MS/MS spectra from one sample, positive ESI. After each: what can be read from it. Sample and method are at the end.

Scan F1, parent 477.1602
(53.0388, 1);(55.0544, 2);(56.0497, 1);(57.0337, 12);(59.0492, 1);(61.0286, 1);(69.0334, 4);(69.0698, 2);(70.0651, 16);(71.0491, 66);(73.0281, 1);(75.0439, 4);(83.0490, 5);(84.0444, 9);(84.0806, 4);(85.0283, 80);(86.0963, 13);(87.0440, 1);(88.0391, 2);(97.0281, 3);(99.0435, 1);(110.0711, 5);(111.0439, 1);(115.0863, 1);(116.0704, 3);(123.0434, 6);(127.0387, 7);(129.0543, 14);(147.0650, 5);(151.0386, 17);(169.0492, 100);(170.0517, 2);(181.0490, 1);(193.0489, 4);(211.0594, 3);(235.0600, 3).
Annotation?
Small ions: 129.0543 C6H9O3+, 127.0387 C6H7O3+, 110.0711 C5H8N3+, 86.0963 C5H12N+, 85.0283 C4H5O2+, 84.0444 C4H6NO+, 83.0490 C5H7O+, 71.0491 C4H7O+, 70.0651 C4H8N+, 57.0337 C3H5O+. Possible markers: 70.0651 (proline immonium). Collision energy 27.5.

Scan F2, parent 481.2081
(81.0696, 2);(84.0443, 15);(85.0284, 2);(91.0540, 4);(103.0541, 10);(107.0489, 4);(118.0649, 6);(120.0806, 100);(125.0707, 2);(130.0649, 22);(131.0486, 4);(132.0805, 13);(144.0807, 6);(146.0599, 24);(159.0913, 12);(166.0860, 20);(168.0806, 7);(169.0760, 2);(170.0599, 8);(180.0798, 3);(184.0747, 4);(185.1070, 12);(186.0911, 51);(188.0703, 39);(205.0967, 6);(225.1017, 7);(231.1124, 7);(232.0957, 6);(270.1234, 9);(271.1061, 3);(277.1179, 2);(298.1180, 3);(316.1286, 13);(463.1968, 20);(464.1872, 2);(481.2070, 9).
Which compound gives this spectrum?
Formula candidates: C25H29N4O6+ (score 0.47, explains 100%). Neutral losses: H2O to 463.1968. Small ions: 159.0913 C10H11N2+, 144.0807 C10H10N+, 132.0805 C9H10N+, 130.0649 C9H8N+, 120.0806 C8H10N+, 118.0649 C8H8N+, 103.0541 C8H7+, 84.0443 C4H6NO+. Possible markers: 130.0649 (indole methylene), 120.0806 (phenylalanine immonium), 84.0443 (glutamate or glutamine fragment). Collision energy 27.5.

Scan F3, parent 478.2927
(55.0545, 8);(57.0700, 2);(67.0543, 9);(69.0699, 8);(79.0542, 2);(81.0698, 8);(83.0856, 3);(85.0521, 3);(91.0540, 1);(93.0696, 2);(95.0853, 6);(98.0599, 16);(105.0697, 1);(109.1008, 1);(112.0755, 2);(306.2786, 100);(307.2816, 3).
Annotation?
[M+H]+ of C23H44NO7P; probably GP-NAE 18:2, CCCCCC=CCC=CCCCCCCCC(=O)NCCOP(=O)(O)OCC(O)CO or a near isomer. Class: Glycerophospholipids. (p = 0.74). Collision energy 27.5.
Possible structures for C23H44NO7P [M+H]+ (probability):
  0.74 GP-NAE 18:2, CCCCCC=CCC=CCCCCCCCC(=O)NCCOP(=O)(O)OCC(O)CO
  0.26 none of these
Assigned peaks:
  55.0545 C4H7+
  67.0543 C5H7+
  69.0699 C5H9+
  81.0698 C6H9+
  95.0853 C7H11+
  98.0599 C5H8NO+
  306.2786 C20H36NO+

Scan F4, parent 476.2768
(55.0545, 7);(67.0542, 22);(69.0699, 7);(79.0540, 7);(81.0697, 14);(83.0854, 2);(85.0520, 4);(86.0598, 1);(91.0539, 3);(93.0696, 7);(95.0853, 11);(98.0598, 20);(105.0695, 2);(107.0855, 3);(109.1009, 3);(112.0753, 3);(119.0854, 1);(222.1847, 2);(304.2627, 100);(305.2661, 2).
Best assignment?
[M+H]+ of C23H42NO7P; probably GP-NAE 18:3, CCC=CCC=CCC=CCCCCCCCC(=O)NCCOP(=O)(O)OCC(O)CO or a near isomer. Class: Glycerophospholipids. (p = 0.71). Collision energy 27.5.
Possible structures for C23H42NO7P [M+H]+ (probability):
  0.71 GP-NAE 18:3, CCC=CCC=CCC=CCCCCCCCC(=O)NCCOP(=O)(O)OCC(O)CO
  0.29 none of these
Assigned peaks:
  55.0545 C4H7+
  67.0542 C5H7+
  69.0699 C5H9+
  79.0540 C6H7+
  81.0697 C6H9+
  93.0696 C7H9+
  95.0853 C7H11+
  98.0598 C5H8NO+
  304.2627 C20H34NO+

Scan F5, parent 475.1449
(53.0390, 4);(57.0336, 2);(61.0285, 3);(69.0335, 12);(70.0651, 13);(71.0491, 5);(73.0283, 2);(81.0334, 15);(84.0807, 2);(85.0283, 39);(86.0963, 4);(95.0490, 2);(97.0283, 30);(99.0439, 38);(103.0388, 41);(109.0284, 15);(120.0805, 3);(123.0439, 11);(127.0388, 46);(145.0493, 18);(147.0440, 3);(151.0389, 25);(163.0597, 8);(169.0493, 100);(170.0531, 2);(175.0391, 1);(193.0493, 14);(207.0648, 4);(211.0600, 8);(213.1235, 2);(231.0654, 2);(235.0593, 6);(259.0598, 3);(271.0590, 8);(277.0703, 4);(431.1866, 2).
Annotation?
Neutral losses: C12H20O10 to 151.0389. Small ions: 169.0493 C8H9O4+, 145.0493 C6H9O4+, 127.0388 C6H7O3+, 123.0439 C7H7O2+, 109.0284 C6H5O2+, 103.0388 C4H7O3+, 99.0439 C5H7O2+, 97.0283 C5H5O2+, 85.0283 C4H5O2+, 81.0334 C5H5O+, 70.0651 C4H8N+, 69.0335 C4H5O+. Collision energy 27.5.

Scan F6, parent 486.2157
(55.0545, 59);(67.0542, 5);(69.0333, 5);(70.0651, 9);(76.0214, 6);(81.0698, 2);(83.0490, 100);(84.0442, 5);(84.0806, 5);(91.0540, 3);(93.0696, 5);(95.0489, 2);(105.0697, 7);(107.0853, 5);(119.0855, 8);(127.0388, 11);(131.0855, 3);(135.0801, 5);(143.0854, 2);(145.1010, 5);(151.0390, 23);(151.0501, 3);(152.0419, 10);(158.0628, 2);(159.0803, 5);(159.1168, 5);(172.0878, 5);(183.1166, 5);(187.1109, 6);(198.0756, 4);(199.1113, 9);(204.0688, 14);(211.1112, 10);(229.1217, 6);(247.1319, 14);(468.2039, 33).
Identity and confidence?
Tentative composition C23H36NO8S+. (p = 0.59). Collision energy 27.5.
Assigned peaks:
  55.0545 C4H7+
  67.0542 C5H7+
  69.0333 C4H5O+
  70.0651 C4H8N+
  76.0214 C2H6NS+
  83.0490 C5H7O+
  84.0442 C4H6NO+
  84.0806 C5H10N+
  93.0696 C7H9+
  105.0697 C8H9+
  107.0853 C8H11+
  119.0855 C9H11+
  127.0388 C6H7O3+
  135.0801 C9H11O+
  145.1010 C11H13+
  151.0390 C8H7O3+
  159.0803 C11H11O+
  159.1168 C12H15+
  183.1166 C14H15+
  187.1109 C13H15O+
  198.0756 C9H12NO4+
  199.1113 C14H15O+
  204.0688 C8H14NO3S+
  211.1112 C15H15O+
  229.1217 C15H17O2+
  247.1319 C15H19O3+
  468.2039 C23H34NO7S+ (H2O lost)

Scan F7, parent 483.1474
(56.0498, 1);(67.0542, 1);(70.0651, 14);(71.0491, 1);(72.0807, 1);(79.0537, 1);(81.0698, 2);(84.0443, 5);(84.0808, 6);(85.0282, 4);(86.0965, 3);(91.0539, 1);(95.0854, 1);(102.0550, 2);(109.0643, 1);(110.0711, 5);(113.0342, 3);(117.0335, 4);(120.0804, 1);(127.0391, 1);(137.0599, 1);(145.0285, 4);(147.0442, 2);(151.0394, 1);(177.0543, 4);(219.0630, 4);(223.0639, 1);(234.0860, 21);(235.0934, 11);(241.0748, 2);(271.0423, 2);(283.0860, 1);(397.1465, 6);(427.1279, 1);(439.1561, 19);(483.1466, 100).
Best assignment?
Neutral losses: CO2 to 439.1561, C3H2O3 to 397.1465. Small ions: 137.0599 C8H9O2+, 127.0391 C6H7O3+, 120.0804 C8H10N+, 113.0342 C4H5N2O2+, 110.0711 C5H8N3+, 102.0550 C4H8NO2+, 95.0854 C7H11+, 91.0539 C7H7+, 86.0965 C5H12N+, 85.0282 C4H5O2+, 84.0808 C5H10N+, 84.0443 C4H6NO+, 81.0698 C6H9+, 72.0807 C4H10N+, 71.0491 C4H7O+, 70.0651 C4H8N+, 67.0542 C5H7+. Possible markers: 110.0711 (histidine immonium), 86.0965 (leucine or isoleucine immonium), 84.0808 (lysine or pipecolate immonium). Collision energy 27.5.

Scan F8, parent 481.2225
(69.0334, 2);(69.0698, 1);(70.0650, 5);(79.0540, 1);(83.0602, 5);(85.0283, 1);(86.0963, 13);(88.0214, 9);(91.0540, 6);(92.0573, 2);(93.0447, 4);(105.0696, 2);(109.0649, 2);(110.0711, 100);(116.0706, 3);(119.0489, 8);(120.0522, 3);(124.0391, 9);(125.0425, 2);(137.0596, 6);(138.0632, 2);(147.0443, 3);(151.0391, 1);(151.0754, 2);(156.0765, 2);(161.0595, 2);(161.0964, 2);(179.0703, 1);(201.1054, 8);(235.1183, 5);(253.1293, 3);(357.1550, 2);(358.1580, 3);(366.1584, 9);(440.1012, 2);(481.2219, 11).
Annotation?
Formula candidates: C21H33N6O5S+ (score 0.11, explains 100%). Small ions: 124.0391 C6H6NO2+, 110.0711 C5H8N3+, 91.0540 C7H7+, 86.0963 C5H12N+. Possible markers: 110.0711 (histidine immonium). Collision energy 27.5.

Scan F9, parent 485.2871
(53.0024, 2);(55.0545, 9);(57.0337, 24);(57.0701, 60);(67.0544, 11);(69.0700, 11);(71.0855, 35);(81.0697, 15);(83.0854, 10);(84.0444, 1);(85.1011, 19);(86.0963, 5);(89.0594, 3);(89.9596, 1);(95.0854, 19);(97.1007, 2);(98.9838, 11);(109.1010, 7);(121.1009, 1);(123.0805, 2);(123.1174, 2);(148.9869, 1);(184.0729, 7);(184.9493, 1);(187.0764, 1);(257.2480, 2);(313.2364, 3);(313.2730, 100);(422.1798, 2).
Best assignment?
Tentatively the lipid LPG 16:0 (C22H45O9P, [M+H]+). (p = 0.66). Collision energy 27.5.
Assigned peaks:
  55.0545 C4H7+
  57.0337 C3H5O+
  57.0701 C4H9+
  67.0544 C5H7+
  69.0700 C5H9+
  71.0855 C5H11+
  81.0697 C6H9+
  83.0854 C6H11+
  85.1011 C6H13+
  95.0854 C7H11+
  98.9838 H4O4P+
  109.1010 C8H13+
  313.2730 C19H37O3+

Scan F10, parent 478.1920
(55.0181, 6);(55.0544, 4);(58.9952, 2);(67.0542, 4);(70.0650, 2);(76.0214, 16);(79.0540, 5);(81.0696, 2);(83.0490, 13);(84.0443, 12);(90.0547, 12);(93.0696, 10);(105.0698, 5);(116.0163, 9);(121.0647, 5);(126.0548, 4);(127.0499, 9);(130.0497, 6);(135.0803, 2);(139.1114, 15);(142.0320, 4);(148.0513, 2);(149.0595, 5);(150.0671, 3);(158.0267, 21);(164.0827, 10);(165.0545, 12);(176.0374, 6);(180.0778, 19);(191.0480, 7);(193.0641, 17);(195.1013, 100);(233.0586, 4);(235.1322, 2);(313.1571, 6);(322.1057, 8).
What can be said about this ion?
Small ions: 139.1114 C9H15O+, 130.0497 C5H8NO3+, 127.0499 C5H7N2O2+, 93.0696 C7H9+, 90.0547 C3H8NO2+, 84.0443 C4H6NO+, 83.0490 C5H7O+, 79.0540 C6H7+, 55.0181 C3H3O+. Collision energy 27.5.

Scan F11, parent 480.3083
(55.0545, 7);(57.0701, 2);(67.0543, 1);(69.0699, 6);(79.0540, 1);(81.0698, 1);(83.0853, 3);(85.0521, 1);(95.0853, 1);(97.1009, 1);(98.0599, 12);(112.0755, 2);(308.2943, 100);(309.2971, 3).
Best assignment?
[M+H]+ of C23H46NO7P; a weak lead is GP-NAE 18:1, CCCCCCCCC=CCCCCCCCC(=O)NCCOP(=O)(O)OCC(O)CO or something close to it. Class: Glycerophospholipids. (p = 0.60). Collision energy 27.5.
Possible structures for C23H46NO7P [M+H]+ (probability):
  0.60 GP-NAE 18:1, CCCCCCCCC=CCCCCCCCC(=O)NCCOP(=O)(O)OCC(O)CO
  0.04 CCCCCCCCC=CCCCCCCCC(=O)C(CN)OP(=O)(O)OCC(O)CO
  0.36 none of these
Assigned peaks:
  55.0545 C4H7+
  69.0699 C5H9+
  98.0599 C5H8NO+
  308.2943 C20H38NO+

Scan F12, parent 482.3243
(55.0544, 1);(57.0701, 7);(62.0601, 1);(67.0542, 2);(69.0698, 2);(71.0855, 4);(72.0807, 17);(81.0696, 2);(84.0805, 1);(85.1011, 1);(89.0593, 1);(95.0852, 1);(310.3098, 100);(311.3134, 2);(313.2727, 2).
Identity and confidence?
[M+H]+ of C23H48NO7P; a weak lead is GP-NAE 18:0, CCCCCCCCCCCCCCCCCC(=O)NCCOP(=O)(O)OCC(O)CO or something close to it. Class: Glycerophospholipids. (p = 0.52). Collision energy 27.5.
Possible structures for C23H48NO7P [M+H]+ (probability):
  0.52 GP-NAE 18:0, CCCCCCCCCCCCCCCCCC(=O)NCCOP(=O)(O)OCC(O)CO
  0.04 CCCCCCCCCCCCCCCCCC(=O)C(CN)OP(=O)(O)OCC(O)CO
  0.44 none of these
Assigned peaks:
  57.0701 C4H9+
  71.0855 C5H11+
  72.0807 C4H10N+
  310.3098 C20H40NO+

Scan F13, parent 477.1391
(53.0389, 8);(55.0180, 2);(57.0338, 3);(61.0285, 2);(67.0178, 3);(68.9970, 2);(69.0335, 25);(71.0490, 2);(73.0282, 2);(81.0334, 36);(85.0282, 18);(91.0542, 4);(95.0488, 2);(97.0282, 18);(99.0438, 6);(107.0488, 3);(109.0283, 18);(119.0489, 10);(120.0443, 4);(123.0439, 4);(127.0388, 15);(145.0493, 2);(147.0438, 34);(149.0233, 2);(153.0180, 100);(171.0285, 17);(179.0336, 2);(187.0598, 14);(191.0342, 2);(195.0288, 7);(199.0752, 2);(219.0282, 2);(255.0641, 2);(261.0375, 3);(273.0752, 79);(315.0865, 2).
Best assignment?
[M+H]+ of C23H24O11; a weak lead is CC(=O)OCC1OC(Oc2cc(O)c3c(c2)OC(c2ccc(O)cc2)CC3=O)C(O)C(O)C1O or something close to it. Class: Flavonoids. (p = 0.52). Collision energy 27.5.
Possible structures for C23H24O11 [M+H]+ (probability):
  0.10 CC(=O)OCC1OC(Oc2cc(O)c3c(c2)OC(c2ccc(O)cc2)CC3=O)C(O)C(O)C1O
  0.90 none of these
Assigned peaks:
  53.0389 C4H5+
  69.0335 C4H5O+
  81.0334 C5H5O+
  85.0282 C4H5O2+
  97.0282 C5H5O2+
  99.0438 C5H7O2+
  109.0283 C6H5O2+
  119.0489 C8H7O+
  127.0388 C6H7O3+
  147.0438 C9H7O2+
  153.0180 C7H5O4+
  171.0285 C7H7O5+
  187.0598 C8H11O5+
  195.0288 C9H7O5+
  273.0752 C15H13O5+

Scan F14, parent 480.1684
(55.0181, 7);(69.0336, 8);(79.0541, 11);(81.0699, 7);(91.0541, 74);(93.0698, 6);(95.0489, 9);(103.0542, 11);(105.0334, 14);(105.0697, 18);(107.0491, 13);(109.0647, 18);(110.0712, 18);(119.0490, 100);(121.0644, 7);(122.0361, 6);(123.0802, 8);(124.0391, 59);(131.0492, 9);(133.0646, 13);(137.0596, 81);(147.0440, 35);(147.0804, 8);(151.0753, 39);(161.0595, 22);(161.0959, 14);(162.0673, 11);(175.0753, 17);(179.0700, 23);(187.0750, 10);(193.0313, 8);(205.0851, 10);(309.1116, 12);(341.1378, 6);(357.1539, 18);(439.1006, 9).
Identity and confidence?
C23H30NO8S+; most likely C23H29NO8S as [M+H]+. No structure assigned. (p = 0.75). Collision energy 27.5.
Possible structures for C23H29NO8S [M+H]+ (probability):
  0.16 COc1cc(C(SCC(N)C(=O)O)C(CO)Oc2ccc(C=CCO)cc2OC)ccc1O (in silico)
  0.84 none of these
Assigned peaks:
  55.0181 C3H3O+
  69.0336 C4H5O+
  79.0541 C6H7+
  81.0699 C6H9+
  91.0541 C7H7+
  93.0698 C7H9+
  95.0489 C6H7O+
  103.0542 C8H7+
  105.0334 C7H5O+
  105.0697 C8H9+
  107.0491 C7H7O+
  109.0647 C7H9O+
  119.0490 C8H7O+
  121.0644 C8H9O+
  123.0802 C8H11O+
  124.0391 C6H6NO2+
  131.0492 C9H7O+
  133.0646 C9H9O+
  137.0596 C8H9O2+
  147.0440 C9H7O2+
  147.0804 C10H11O+
  151.0753 C9H11O2+
  161.0595 C10H9O2+
  161.0959 C11H13O+
  162.0673 C10H10O2+•
  175.0753 C11H11O2+
  179.0700 C10H11O3+
  187.0750 C12H11O2+
  193.0313 C10H9O2S+
  205.0851 C12H13O3+
  309.1116 C19H17O4+
  341.1378 C20H21O5+
  357.1539 C17H25O8+

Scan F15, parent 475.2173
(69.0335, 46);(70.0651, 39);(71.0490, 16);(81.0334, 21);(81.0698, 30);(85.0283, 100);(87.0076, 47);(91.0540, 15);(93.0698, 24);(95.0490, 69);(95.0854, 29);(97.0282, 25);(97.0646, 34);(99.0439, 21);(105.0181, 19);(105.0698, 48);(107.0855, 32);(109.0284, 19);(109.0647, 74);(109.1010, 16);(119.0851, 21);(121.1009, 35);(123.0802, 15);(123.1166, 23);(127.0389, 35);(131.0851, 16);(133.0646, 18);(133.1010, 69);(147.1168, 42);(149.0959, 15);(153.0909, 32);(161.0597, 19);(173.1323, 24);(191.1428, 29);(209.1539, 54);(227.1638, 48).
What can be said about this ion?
Small ions: 173.1323 C13H17+, 149.0959 C10H13O+, 147.1168 C11H15+, 133.1010 C10H13+, 131.0851 C10H11+, 127.0389 C6H7O3+, 123.1166 C9H15+, 123.0802 C8H11O+, 121.1009 C9H13+, 119.0851 C9H11+, 109.1010 C8H13+, 109.0647 C7H9O+, 109.0284 C6H5O2+, 107.0855 C8H11+, 105.0698 C8H9+, 105.0181 C3H5O4+, 99.0439 C5H7O2+, 97.0646 C6H9O+, 97.0282 C5H5O2+, 95.0854 C7H11+, 95.0490 C6H7O+, 93.0698 C7H9+, 91.0540 C7H7+, 87.0076 C3H3O3+, 85.0283 C4H5O2+, 81.0698 C6H9+, 81.0334 C5H5O+, 71.0490 C4H7O+, 70.0651 C4H8N+, 69.0335 C4H5O+. Possible markers: 70.0651 (proline immonium). Collision energy 27.5.

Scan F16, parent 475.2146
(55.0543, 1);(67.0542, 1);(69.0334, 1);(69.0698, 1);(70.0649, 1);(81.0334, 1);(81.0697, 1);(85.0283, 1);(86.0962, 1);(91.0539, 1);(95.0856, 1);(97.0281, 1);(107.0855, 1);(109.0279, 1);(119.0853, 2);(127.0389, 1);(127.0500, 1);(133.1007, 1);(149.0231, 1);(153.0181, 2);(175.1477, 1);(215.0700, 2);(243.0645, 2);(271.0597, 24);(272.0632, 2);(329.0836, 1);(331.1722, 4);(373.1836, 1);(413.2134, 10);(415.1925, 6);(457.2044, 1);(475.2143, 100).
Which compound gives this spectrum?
Formula candidates: C26H35O6S+ (score 0.47, explains 92%). Neutral losses: C2H4O2 to 415.1925. Small ions: 119.0853 C9H11+. Collision energy 27.5.

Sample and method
Organism listed for the study: Glycine max
MS platform: Q Exactive
Project: Reference metabolome of Glycine max, several tissues, redundant spectra removed
